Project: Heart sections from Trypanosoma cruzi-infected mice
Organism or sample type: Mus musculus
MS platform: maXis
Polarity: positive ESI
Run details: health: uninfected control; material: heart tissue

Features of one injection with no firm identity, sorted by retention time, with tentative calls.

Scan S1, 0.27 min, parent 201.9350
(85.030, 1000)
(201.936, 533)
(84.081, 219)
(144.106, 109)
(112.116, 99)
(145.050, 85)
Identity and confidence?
No confident formula. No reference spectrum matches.

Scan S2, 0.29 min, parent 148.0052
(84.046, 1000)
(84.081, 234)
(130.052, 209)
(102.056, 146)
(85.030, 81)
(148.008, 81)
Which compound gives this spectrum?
[M+H-2H2O]+ of C4H9NO5S, probably Homocysteic acid, NC(CCS(=O)(=O)O)C(=O)O. A better scan would help confirm this. Estimated probability 0.74.
Possible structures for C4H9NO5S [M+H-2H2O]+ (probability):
  Homocysteic acid, NC(CCS(=O)(=O)O)C(=O)O (0.74)
  none of these (0.26)
Peak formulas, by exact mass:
  84.046: C4H6NO+
  85.030: C4H5O2+
  148.008: C4H6NO3S+ (precursor)

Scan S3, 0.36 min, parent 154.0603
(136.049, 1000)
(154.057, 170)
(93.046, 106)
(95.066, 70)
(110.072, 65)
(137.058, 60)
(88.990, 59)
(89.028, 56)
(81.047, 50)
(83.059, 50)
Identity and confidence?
The ion is C6H8N3O2+. A better scan would help confirm this.
